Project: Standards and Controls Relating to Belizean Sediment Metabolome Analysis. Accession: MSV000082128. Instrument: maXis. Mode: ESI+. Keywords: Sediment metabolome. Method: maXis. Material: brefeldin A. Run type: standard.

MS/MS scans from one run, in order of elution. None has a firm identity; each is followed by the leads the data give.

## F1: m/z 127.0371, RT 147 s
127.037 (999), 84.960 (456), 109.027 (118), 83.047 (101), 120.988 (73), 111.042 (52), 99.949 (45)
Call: Losses from the precursor: H2O to 109.027, CO2 to 83.047. No formula scored well. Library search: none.

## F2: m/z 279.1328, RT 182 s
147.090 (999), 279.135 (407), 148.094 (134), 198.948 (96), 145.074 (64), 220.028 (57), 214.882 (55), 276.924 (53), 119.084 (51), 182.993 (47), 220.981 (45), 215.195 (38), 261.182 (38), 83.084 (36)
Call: Losses from the precursor: C5H8O4 to 147.090. Fragment formulas: 147.090 C9H11N2+, 119.084 C9H11+. Best ion formula, uncertain: C14H19N2O4+.
Structure candidates for C14H18N2O4 [M+H]+, most likely first: alpha-ribazole, Cc1cc2ncn(C3OC(CO)C(O)C3O)c2cc1C: 0.41; other: 0.59

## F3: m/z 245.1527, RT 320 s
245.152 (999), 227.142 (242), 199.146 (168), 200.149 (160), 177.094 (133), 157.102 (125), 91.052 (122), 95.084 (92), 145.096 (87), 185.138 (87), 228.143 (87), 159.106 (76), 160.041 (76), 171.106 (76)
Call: Losses from the precursor: H2O to 227.142, CH2O2 to 199.146. The ion is C16H21O2+.

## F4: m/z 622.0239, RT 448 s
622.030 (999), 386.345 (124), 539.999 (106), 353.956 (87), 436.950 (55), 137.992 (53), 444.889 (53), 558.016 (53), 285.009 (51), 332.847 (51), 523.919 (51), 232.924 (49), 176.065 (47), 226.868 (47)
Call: Likely inorganic or metal-containing ion.

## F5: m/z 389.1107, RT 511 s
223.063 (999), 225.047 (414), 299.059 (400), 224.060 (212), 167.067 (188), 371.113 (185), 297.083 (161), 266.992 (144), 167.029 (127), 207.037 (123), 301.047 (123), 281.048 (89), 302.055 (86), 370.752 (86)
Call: No formula scored well. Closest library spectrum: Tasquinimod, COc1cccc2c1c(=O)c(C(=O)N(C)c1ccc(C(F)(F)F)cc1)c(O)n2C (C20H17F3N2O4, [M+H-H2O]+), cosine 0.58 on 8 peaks; too weak to name it.

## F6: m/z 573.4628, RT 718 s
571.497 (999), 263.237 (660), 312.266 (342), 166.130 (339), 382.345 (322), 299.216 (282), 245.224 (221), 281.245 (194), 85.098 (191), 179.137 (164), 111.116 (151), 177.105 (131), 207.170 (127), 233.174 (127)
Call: No formula scored well. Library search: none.

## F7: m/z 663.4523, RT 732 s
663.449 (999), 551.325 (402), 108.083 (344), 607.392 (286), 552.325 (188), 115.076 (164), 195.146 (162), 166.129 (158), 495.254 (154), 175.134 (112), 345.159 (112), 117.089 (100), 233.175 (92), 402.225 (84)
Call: Best ion formula, uncertain: C42H64O4P+. The call may need more than this one scan.

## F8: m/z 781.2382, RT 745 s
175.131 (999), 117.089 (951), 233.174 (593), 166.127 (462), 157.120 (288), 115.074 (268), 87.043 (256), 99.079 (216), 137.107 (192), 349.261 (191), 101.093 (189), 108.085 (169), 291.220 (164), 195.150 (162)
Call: No formula scored well. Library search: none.

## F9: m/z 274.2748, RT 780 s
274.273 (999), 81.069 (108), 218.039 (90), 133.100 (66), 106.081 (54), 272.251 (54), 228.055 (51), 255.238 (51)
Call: Best ion formula, uncertain: C16H36NO2+. This scan alone may not settle the call.

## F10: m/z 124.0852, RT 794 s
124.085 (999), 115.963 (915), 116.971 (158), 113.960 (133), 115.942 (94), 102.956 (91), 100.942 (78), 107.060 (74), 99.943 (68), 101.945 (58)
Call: Likely inorganic or metal-containing ion.
